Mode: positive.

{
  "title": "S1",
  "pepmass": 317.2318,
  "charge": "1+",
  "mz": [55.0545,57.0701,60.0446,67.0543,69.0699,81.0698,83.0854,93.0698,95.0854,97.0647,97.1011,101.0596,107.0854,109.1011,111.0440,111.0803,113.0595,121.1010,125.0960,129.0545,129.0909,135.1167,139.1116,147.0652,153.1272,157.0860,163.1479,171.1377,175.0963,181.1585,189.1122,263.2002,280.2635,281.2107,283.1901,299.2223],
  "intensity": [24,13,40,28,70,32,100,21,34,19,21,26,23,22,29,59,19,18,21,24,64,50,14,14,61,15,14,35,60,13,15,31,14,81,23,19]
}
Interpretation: Likely formula C17H32O5 ([M+H]+, ion C17H33O5+). Observed at 5.4 min.
Peak formulas, by exact mass: 299.2223 C17H31O4+ loss of H2O | 283.1901 C16H27O4+ loss of CH6O | 281.2107 C17H29O3+ loss of 2 H2O | 263.2002 C17H27O2+ loss of 3 H2O | 189.1122 C9H17O4+ loss of C8H16O | 181.1585 C12H21O+ loss of C5H12O4 | 175.0963 C8H15O4+ loss of C9H18O | 171.1377 C10H19O2+ loss of C7H14O3 | 163.1479 C12H19+ loss of C5H14O5 | 157.0860 C8H13O3+ loss of C9H20O2 | 153.1272 C10H17O+ loss of C7H16O4 | 147.0652 C6H11O4+ loss of C11H22O | 139.1116 C9H15O+ loss of C8H18O4 | 135.1167 C10H15+ loss of C7H18O5 | 129.0909 C7H13O2+ loss of C10H20O3 | 129.0545 C6H9O3+ loss of C11H24O2 | 125.0960 C8H13O+ loss of C9H20O4 | 121.1010 C9H13+ loss of C8H20O5 | 113.0595 C6H9O2+ | 111.0803 C7H11O+ | 111.0440 C6H7O2+ | 109.1011 C8H13+ | 107.0854 C8H11+ | 101.0596 C5H9O2+ | 97.1011 C7H13+ | 97.0647 C6H9O+ | 95.0854 C7H11+ | 93.0698 C7H9+ | 83.0854 C6H11+ | 81.0698 C6H9+ | 69.0699 C5H9+ | 67.0543 C5H7+ | 57.0701 C4H9+ | 55.0545 C4H7+

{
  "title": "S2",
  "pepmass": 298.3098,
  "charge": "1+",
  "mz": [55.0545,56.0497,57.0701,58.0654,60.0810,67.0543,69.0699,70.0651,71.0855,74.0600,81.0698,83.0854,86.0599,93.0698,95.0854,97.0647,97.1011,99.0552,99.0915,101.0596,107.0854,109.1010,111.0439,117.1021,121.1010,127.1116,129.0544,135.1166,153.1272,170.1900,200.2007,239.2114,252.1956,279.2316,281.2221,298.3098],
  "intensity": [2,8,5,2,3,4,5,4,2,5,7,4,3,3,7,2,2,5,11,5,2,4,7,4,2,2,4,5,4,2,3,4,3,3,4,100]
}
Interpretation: Likely formula C19H40NO ([M]+, ion C19H40NO+). This scan alone may not settle the call. Observed at 5.4 min.
Peak formulas, by exact mass: 298.3098 C19H40NO+ precursor | 200.2007 C12H26NO+ loss of C7H14 | 170.1900 C11H24N+ loss of C8H16O | 153.1272 C10H17O+ loss of C9H23N | 135.1166 C10H15+ loss of C9H25NO | 127.1116 C8H15O+ loss of C11H25N | 121.1010 C9H13+ loss of C10H27NO | 109.1010 C8H13+ loss of C11H27NO | 107.0854 C8H11+ loss of C11H29NO | 97.1011 C7H13+ | 97.0647 C6H9O+ | 95.0854 C7H11+ | 93.0698 C7H9+ | 86.0599 C4H8NO+ | 83.0854 C6H11+ | 81.0698 C6H9+ | 74.0600 C3H8NO+ | 71.0855 C5H11+ | 70.0651 C4H8N+ | 69.0699 C5H9+ | 67.0543 C5H7+ | 60.0810 C3H10N+ | 58.0654 C3H8N+ | 57.0701 C4H9+ | 56.0497 C3H6N+ | 55.0545 C4H7+
Chance of each structure for C19H40NO [M]+: CCCCCCCCCC[N+](C)(C)CCCCCC(C)=O (in silico) (17%) | none of these (83%)

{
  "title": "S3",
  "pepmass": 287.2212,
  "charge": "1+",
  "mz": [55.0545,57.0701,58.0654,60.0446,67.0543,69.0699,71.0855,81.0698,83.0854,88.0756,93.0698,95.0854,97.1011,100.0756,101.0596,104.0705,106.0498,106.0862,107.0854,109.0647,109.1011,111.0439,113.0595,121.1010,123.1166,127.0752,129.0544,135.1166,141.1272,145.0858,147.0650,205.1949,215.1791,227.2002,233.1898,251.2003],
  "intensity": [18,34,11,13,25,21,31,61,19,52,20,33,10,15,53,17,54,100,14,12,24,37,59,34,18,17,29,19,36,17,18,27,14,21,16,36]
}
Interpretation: Tentative composition C16H31O4+. Observed at 5.7 min.
Peak formulas, by exact mass: 251.2003 C16H27O2+ loss of 2 H2O | 233.1898 C16H25O+ loss of 3 H2O | 227.2002 C14H27O2+ loss of C2H4O2 | 215.1791 C16H23+ loss of H8O4 | 205.1949 C15H25+ loss of CH6O4 | 147.0650 C6H11O4+ loss of C10H20 | 145.0858 C7H13O3+ loss of C9H18O | 141.1272 C9H17O+ loss of C7H14O3 | 135.1166 C10H15+ loss of C6H16O4 | 129.0544 C6H9O3+ loss of C10H22O | 127.0752 C7H11O2+ loss of C9H20O2 | 123.1166 C9H15+ loss of C7H16O4 | 121.1010 C9H13+ loss of C7H18O4 | 113.0595 C6H9O2+ loss of C10H22O2 | 111.0439 C6H7O2+ loss of C10H24O2 | 109.1011 C8H13+ loss of C8H18O4 | 109.0647 C7H9O+ loss of C9H22O3 | 107.0854 C8H11+ loss of C8H20O4 | 101.0596 C5H9O2+ loss of C11H22O2 | 97.1011 C7H13+ loss of C9H18O4 | 95.0854 C7H11+ loss of C9H20O4 | 93.0698 C7H9+ loss of C9H22O4 | 83.0854 C6H11+ | 81.0698 C6H9+ | 71.0855 C5H11+ | 69.0699 C5H9+ | 67.0543 C5H7+ | 57.0701 C4H9+ | 55.0545 C4H7+

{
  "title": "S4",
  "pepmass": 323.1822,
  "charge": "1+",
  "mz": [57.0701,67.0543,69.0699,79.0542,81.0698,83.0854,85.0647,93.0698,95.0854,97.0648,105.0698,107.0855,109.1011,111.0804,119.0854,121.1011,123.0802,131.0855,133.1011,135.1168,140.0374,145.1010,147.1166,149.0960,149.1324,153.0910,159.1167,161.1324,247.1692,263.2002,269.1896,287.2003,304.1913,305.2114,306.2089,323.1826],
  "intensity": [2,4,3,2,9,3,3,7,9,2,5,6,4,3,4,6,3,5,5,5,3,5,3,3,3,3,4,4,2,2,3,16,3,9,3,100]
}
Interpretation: Fragments with one fitting formula: 161.1324 C12H17+, 159.1167 C12H15+, 153.0910 C9H13O2+, 149.1324 C11H17+, 147.1166 C11H15+, 145.1010 C11H13+, 135.1168 C10H15+, 133.1011 C10H13+, 131.0855 C10H11+, 123.0802 C8H11O+, 121.1011 C9H13+, 119.0854 C9H11+, 111.0804 C7H11O+, 109.1011 C8H13+, 107.0855 C8H11+, 105.0698 C8H9+, 97.0648 C6H9O+, 95.0854 C7H11+, 93.0698 C7H9+, 85.0647 C5H9O+, 83.0854 C6H11+, 81.0698 C6H9+, 79.0542 C6H7+, 69.0699 C5H9+, 67.0543 C5H7+, 57.0701 C4H9+. Formula: undetermined. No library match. Observed at 5.6 min.

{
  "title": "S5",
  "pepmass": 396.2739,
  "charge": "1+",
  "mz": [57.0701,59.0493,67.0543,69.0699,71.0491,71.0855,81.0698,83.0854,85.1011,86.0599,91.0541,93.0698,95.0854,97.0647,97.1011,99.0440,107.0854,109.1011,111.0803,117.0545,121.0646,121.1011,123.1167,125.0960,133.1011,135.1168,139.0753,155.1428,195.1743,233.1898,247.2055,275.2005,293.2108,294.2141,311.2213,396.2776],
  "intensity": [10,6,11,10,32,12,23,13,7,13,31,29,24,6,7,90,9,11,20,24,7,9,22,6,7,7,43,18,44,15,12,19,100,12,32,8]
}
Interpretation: Tentative composition C22H38NO5+. Another ion of the same compound would help confirm this. Observed at 5.6 min.
Peak formulas, by exact mass: 396.2776 C22H38NO5+ precursor | 311.2213 C18H31O4+ loss of C4H7NO | 293.2108 C18H29O3+ loss of C4H9NO2 | 275.2005 C18H27O2+ loss of C4H11NO3 | 247.2055 C17H27O+ loss of C5H11NO4 | 233.1898 C16H25O+ loss of C6H13NO4 | 195.1743 C13H23O+ | 155.1428 C10H19O+ | 139.0753 C8H11O2+ | 135.1168 C10H15+ | 133.1011 C10H13+ | 125.0960 C8H13O+ | 123.1167 C9H15+ | 121.1011 C9H13+ | 121.0646 C8H9O+ | 117.0545 C5H9O3+ | 111.0803 C7H11O+ | 109.1011 C8H13+ | 107.0854 C8H11+ | 99.0440 C5H7O2+ | 97.1011 C7H13+ | 97.0647 C6H9O+ | 95.0854 C7H11+ | 93.0698 C7H9+ | 91.0541 C7H7+ | 86.0599 C4H8NO+ | 85.1011 C6H13+ | 83.0854 C6H11+ | 81.0698 C6H9+ | 71.0855 C5H11+ | 71.0491 C4H7O+ | 69.0699 C5H9+ | 67.0543 C5H7+ | 59.0493 C3H7O+ | 57.0701 C4H9+

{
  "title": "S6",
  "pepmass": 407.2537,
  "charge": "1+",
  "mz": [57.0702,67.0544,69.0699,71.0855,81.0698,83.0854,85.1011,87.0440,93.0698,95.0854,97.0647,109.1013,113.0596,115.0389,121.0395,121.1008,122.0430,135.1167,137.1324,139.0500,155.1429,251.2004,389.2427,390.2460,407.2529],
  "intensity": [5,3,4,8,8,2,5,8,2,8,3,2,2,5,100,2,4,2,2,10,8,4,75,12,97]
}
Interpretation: Tentative composition C22H35N2O5+. This scan alone may not settle the call. Observed at 5.7 min.
Peak formulas, by exact mass: 407.2529 C22H35N2O5+ precursor | 389.2427 C22H33N2O4+ loss of H2O | 251.2004 C16H27O2+ loss of C6H8N2O3 | 155.1429 C10H19O+ | 139.0500 C6H7N2O2+ | 121.0395 C6H5N2O+ | 115.0389 C5H7O3+ | 95.0854 C7H11+ | 87.0440 C4H7O2+ | 85.1011 C6H13+ | 81.0698 C6H9+ | 71.0855 C5H11+ | 57.0702 C4H9+
Chance of each structure for C22H34N2O5 [M+H]+: O=C(O)CCCCCCCCCCCCCCC(=O)Nc1ncccc1C(=O)O (in silico) (11%) | none of these (89%)

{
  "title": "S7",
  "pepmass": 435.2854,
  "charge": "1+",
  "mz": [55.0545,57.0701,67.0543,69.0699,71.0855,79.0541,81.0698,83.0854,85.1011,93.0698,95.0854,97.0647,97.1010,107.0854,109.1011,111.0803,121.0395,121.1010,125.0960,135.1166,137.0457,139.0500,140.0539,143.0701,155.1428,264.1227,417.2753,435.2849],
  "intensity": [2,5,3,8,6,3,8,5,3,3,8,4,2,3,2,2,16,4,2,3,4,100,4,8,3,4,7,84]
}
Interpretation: Tentative composition C24H39N2O5+. This scan alone may not settle the call. Observed at 5.5 min.
Peak formulas, by exact mass: 435.2849 C24H39N2O5+ precursor | 417.2753 C24H37N2O4+ loss of H2O | 143.0701 C7H11O3+ | 139.0500 C6H7N2O2+ | 121.0395 C6H5N2O+ | 95.0854 C7H11+ | 83.0854 C6H11+ | 81.0698 C6H9+ | 71.0855 C5H11+ | 69.0699 C5H9+ | 57.0701 C4H9+

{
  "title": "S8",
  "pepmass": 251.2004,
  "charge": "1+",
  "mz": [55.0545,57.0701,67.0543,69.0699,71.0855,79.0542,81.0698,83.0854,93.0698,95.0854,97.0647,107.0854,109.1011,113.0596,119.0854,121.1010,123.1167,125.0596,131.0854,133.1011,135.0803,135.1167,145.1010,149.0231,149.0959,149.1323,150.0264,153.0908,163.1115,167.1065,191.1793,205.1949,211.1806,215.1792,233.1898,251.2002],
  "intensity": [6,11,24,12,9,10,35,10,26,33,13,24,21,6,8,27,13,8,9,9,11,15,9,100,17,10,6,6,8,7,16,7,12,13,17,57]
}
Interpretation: The ion is C16H27O2+. Observed at 5.7 min.
Peak formulas, by exact mass: 251.2002 C16H27O2+ precursor | 233.1898 C16H25O+ loss of H2O | 215.1792 C16H23+ loss of 2 H2O | 205.1949 C15H25+ loss of CH2O2 | 191.1793 C14H23+ loss of C2H4O2 | 167.1065 C10H15O2+ loss of C6H12 | 163.1115 C11H15O+ loss of C5H12O | 153.0908 C9H13O2+ loss of C7H14 | 149.1323 C11H17+ loss of C5H10O2 | 149.0959 C10H13O+ loss of C6H14O | 135.1167 C10H15+ loss of C6H12O2 | 135.0803 C9H11O+ loss of C7H16O | 133.1011 C10H13+ loss of C6H14O2 | 131.0854 C10H11+ loss of C6H16O2 | 125.0596 C7H9O2+ loss of C9H18 | 123.1167 C9H15+ loss of C7H12O2 | 121.1010 C9H13+ loss of C7H14O2 | 119.0854 C9H11+ loss of C7H16O2 | 113.0596 C6H9O2+ loss of C10H18 | 109.1011 C8H13+ loss of C8H14O2 | 107.0854 C8H11+ loss of C8H16O2 | 97.0647 C6H9O+ loss of C10H18O | 95.0854 C7H11+ loss of C9H16O2 | 93.0698 C7H9+ loss of C9H18O2 | 83.0854 C6H11+ loss of C10H16O2 | 81.0698 C6H9+ loss of C10H18O2 | 79.0542 C6H7+ loss of C10H20O2 | 71.0855 C5H11+ loss of C11H16O2 | 69.0699 C5H9+ loss of C11H18O2 | 67.0543 C5H7+ loss of C11H20O2 | 57.0701 C4H9+ loss of C12H18O2 | 55.0545 C4H7+ loss of C12H20O2

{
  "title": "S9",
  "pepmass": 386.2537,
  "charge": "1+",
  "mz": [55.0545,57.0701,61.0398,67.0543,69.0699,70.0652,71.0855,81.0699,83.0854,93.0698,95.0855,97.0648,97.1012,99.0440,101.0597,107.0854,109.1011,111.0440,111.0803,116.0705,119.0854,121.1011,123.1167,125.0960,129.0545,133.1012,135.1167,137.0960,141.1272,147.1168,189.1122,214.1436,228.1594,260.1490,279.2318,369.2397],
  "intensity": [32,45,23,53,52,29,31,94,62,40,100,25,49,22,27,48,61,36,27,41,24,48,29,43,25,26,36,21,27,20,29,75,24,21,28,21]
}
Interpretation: Tentative composition C20H36NO6+. Observed at 5.6 min.
Peak formulas, by exact mass: 279.2318 C18H31O2+ loss of C2H5NO4 | 260.1490 C12H22NO5+ loss of C8H14O | 228.1594 C12H22NO3+ loss of C8H14O3 | 214.1436 C11H20NO3+ loss of C9H16O3 | 189.1122 C9H17O4+ loss of C11H19NO2 | 147.1168 C11H15+ | 141.1272 C9H17O+ | 137.0960 C9H13O+ | 135.1167 C10H15+ | 133.1012 C10H13+ | 129.0545 C6H9O3+ | 125.0960 C8H13O+ | 123.1167 C9H15+ | 121.1011 C9H13+ | 119.0854 C9H11+ | 111.0803 C7H11O+ | 111.0440 C6H7O2+ | 109.1011 C8H13+ | 107.0854 C8H11+ | 101.0597 C5H9O2+ | 99.0440 C5H7O2+ | 97.1012 C7H13+ | 97.0648 C6H9O+ | 95.0855 C7H11+ | 93.0698 C7H9+ | 83.0854 C6H11+ | 81.0699 C6H9+ | 71.0855 C5H11+ | 69.0699 C5H9+ | 67.0543 C5H7+ | 57.0701 C4H9+ | 55.0545 C4H7+

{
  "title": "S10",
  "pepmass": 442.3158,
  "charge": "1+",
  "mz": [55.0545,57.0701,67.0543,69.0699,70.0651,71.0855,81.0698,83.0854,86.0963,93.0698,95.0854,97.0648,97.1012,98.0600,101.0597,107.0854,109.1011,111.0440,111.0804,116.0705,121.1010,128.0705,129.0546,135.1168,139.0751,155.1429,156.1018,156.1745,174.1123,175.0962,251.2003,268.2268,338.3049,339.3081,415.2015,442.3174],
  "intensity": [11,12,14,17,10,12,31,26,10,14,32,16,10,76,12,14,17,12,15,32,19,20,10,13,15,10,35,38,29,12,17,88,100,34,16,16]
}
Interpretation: Tentative composition C24H44NO6+. Observed at 5.9 min.
Peak formulas, by exact mass: 442.3174 C24H44NO6+ precursor | 338.3049 C21H40NO2+ loss of C3H4O4 | 268.2268 C16H30NO2+ loss of C8H14O4 | 251.2003 C16H27O2+ loss of C8H17NO4 | 175.0962 C8H15O4+ | 174.1123 C8H16NO3+ | 156.1745 C10H22N+ | 156.1018 C8H14NO2+ | 155.1429 C10H19O+ | 139.0751 C8H11O2+ | 135.1168 C10H15+ | 129.0546 C6H9O3+ | 128.0705 C6H10NO2+ | 121.1010 C9H13+ | 116.0705 C5H10NO2+ | 111.0804 C7H11O+ | 111.0440 C6H7O2+ | 109.1011 C8H13+ | 107.0854 C8H11+ | 101.0597 C5H9O2+ | 98.0600 C5H8NO+ | 97.1012 C7H13+ | 97.0648 C6H9O+ | 95.0854 C7H11+ | 93.0698 C7H9+ | 86.0963 C5H12N+ | 83.0854 C6H11+ | 81.0698 C6H9+ | 71.0855 C5H11+ | 70.0651 C4H8N+ | 69.0699 C5H9+ | 67.0543 C5H7+ | 57.0701 C4H9+ | 55.0545 C4H7+

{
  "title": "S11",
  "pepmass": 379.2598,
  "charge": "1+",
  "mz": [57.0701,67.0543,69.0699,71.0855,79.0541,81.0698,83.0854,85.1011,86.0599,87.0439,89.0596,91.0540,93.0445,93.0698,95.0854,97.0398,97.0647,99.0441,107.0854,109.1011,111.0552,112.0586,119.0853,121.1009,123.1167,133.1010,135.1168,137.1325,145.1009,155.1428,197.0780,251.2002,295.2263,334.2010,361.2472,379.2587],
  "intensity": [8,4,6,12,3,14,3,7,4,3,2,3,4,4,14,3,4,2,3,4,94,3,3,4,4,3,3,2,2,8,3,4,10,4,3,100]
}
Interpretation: Tentative composition C21H35N2O4+. Observed at 5.6 min.
Peak formulas, by exact mass: 379.2587 C21H35N2O4+ precursor | 295.2263 C18H31O3+ loss of C3H4N2O | 155.1428 C10H19O+ | 123.1167 C9H15+ | 111.0552 C5H7N2O+ | 109.1011 C8H13+ | 97.0647 C6H9O+ | 95.0854 C7H11+ | 93.0698 C7H9+ | 86.0599 C4H8NO+ | 85.1011 C6H13+ | 81.0698 C6H9+ | 71.0855 C5H11+ | 69.0699 C5H9+ | 67.0543 C5H7+ | 57.0701 C4H9+

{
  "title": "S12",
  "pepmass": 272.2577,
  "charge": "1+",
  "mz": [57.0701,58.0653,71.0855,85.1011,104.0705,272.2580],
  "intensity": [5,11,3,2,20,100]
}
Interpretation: Likely 2-(Dodecyldimethylammonio)acetate, CCCCCCCCCCCC[N+](C)(C)CC(=O)[O-] or a close isomer (C16H33NO2, [M+H]+). Likely class: Carboxylic acids and derivatives. Observed at 5.4 min.
Peak formulas, by exact mass: 272.2580 C16H34NO2+ precursor | 104.0705 C4H10NO2+ loss of C12H24 | 85.1011 C6H13+ loss of C10H21NO2 | 71.0855 C5H11+ | 58.0653 C3H8N+ | 57.0701 C4H9+
Chance of each structure for C16H33NO2 [M+H]+: 2-(Dodecyldimethylammonio)acetate, CCCCCCCCCCCC[N+](C)(C)CC(=O)[O-] (82%) | none of these (18%)

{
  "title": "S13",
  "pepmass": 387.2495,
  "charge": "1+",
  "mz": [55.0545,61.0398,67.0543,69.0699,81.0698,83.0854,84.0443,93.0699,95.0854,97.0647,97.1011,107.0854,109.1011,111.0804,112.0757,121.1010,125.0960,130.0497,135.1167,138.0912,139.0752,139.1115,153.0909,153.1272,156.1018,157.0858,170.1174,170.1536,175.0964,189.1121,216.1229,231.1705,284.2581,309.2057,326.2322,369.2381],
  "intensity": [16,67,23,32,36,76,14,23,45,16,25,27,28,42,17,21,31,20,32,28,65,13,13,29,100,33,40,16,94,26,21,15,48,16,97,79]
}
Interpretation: Losses from the precursor: H2O to 369.2381. Candidate ion formulas, none certain: C19H35N2O6+ (100% of fragment height). The first would be C19H34N2O6 as [M+H]+. Assuming C19H35N2O6+: assigned ions: 369.2381 C19H33N2O5+, 326.2322 C18H32NO4+, 309.2057 C18H29O4+, 284.2581 C17H34NO2+, 231.1705 C11H23N2O3+, 216.1229 C10H18NO4+, 189.1121 C9H17O4+, 175.0964 C8H15O4+, 170.1536 C10H20NO+, 170.1174 C9H16NO2+, 157.0858 C8H13O3+, 156.1018 C8H14NO2+, 153.1272 C10H17O+, 153.0909 C9H13O2+, 139.1115 C9H15O+, 139.0752 C8H11O2+, 138.0912 C8H12NO+, 135.1167 C10H15+, 130.0497 C5H8NO3+, 125.0960 C8H13O+, 121.1010 C9H13+, 112.0757 C6H10NO+, 111.0804 C7H11O+, 109.1011 C8H13+, 107.0854 C8H11+, 97.1011 C7H13+, 97.0647 C6H9O+, 95.0854 C7H11+, 93.0699 C7H9+, 84.0443 C4H6NO+, 83.0854 C6H11+, 81.0698 C6H9+, 69.0699 C5H9+, 67.0543 C5H7+, 55.0545 C4H7+. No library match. Observed at 5.3 min.

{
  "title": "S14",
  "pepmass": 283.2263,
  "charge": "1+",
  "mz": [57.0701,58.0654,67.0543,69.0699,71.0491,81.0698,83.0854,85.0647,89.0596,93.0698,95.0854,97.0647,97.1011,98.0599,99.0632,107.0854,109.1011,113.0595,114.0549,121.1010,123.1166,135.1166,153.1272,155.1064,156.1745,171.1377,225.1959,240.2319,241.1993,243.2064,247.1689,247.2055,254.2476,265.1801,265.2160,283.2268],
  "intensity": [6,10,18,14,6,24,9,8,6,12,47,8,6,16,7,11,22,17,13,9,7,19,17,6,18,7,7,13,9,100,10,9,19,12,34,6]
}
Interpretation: The ion is C17H31O3+. Observed at 5.3 min.
Peak formulas, by exact mass: 283.2268 C17H31O3+ precursor | 265.2160 C17H29O2+ loss of H2O | 247.2055 C17H27O+ loss of 2 H2O | 171.1377 C10H19O2+ loss of C7H12O | 155.1064 C9H15O2+ loss of C8H16O | 153.1272 C10H17O+ loss of C7H14O2 | 135.1166 C10H15+ loss of C7H16O3 | 123.1166 C9H15+ loss of C8H16O3 | 121.1010 C9H13+ loss of C8H18O3 | 113.0595 C6H9O2+ loss of C11H22O | 109.1011 C8H13+ loss of C9H18O3 | 107.0854 C8H11+ loss of C9H20O3 | 97.1011 C7H13+ loss of C10H18O3 | 97.0647 C6H9O+ loss of C11H22O2 | 95.0854 C7H11+ loss of C10H20O3 | 93.0698 C7H9+ loss of C10H22O3 | 85.0647 C5H9O+ loss of C12H22O2 | 83.0854 C6H11+ | 81.0698 C6H9+ | 71.0491 C4H7O+ | 69.0699 C5H9+ | 67.0543 C5H7+ | 57.0701 C4H9+

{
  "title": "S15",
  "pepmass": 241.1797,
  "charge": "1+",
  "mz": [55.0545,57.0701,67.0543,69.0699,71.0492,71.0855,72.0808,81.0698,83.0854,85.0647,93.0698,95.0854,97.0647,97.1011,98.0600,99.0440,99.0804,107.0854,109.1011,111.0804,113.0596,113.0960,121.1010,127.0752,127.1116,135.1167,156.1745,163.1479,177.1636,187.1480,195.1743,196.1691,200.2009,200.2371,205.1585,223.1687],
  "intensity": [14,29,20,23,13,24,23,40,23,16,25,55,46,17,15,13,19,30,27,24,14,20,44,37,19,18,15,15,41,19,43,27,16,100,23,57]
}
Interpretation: The ion is C14H25O3+. Observed at 5.6 min.
Peak formulas, by exact mass: 223.1687 C14H23O2+ loss of H2O | 205.1585 C14H21O+ loss of 2 H2O | 195.1743 C13H23O+ loss of CH2O2 | 187.1480 C14H19+ loss of 3 H2O | 177.1636 C13H21+ loss of CH2O2 + H2O | 163.1479 C12H19+ loss of C2H6O3 | 135.1167 C10H15+ loss of C4H10O3 | 127.1116 C8H15O+ loss of C6H10O2 | 127.0752 C7H11O2+ loss of C7H14O | 121.1010 C9H13+ loss of C5H12O3 | 113.0960 C7H13O+ loss of C7H12O2 | 113.0596 C6H9O2+ loss of C8H16O | 111.0804 C7H11O+ loss of C7H14O2 | 109.1011 C8H13+ loss of C6H12O3 | 107.0854 C8H11+ loss of C6H14O3 | 99.0804 C6H11O+ loss of C8H14O2 | 99.0440 C5H7O2+ loss of C9H18O | 97.1011 C7H13+ loss of C7H12O3 | 97.0647 C6H9O+ loss of C8H16O2 | 95.0854 C7H11+ loss of C7H14O3 | 93.0698 C7H9+ loss of C7H16O3 | 85.0647 C5H9O+ loss of C9H16O2 | 83.0854 C6H11+ loss of C8H14O3 | 81.0698 C6H9+ loss of C8H16O3 | 71.0855 C5H11+ loss of C9H14O3 | 71.0492 C4H7O+ loss of C10H18O2 | 69.0699 C5H9+ loss of C9H16O3 | 67.0543 C5H7+ loss of C9H18O3 | 57.0701 C4H9+ loss of C10H16O3 | 55.0545 C4H7+ loss of C10H18O3
Chance of each structure for C14H26O4 [M+H-H2O]+: Tetradecanedioic acid, O=C(O)CCCCCCCCCCCCC(=O)O (17%) | none of these (83%)

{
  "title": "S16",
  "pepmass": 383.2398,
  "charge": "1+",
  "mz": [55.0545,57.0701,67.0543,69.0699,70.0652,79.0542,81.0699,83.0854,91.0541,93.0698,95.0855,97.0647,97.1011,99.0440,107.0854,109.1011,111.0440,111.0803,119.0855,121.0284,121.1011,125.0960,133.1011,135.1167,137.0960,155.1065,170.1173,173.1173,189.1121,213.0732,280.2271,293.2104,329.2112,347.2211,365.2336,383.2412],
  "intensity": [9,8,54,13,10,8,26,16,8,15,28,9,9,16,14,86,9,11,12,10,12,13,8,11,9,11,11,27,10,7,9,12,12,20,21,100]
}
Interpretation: Fragments with one fitting formula: 173.1173 C9H17O3+, 170.1173 C9H16NO2+, 155.1065 C9H15O2+, 137.0960 C9H13O+, 135.1167 C10H15+, 133.1011 C10H13+, 125.0960 C8H13O+, 121.1011 C9H13+, 119.0855 C9H11+, 111.0803 C7H11O+, 111.0440 C6H7O2+, 109.1011 C8H13+, 107.0854 C8H11+, 99.0440 C5H7O2+, 97.1011 C7H13+, 97.0647 C6H9O+, 95.0855 C7H11+, 93.0698 C7H9+, 91.0541 C7H7+, 83.0854 C6H11+, 81.0699 C6H9+, 79.0542 C6H7+, 70.0652 C4H8N+, 69.0699 C5H9+, 67.0543 C5H7+, 57.0701 C4H9+, 55.0545 C4H7+. Formula: undetermined. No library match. Observed at 5.6 min.

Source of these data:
Source given for the study: built environment
Instrument: Q Exactive
Setting: research building
Method: C18 positive ESI Q Exactive Plus
Material: metal surface swab
Surface location: door_handle_lab
Extract: 50% ethanol
Dataset: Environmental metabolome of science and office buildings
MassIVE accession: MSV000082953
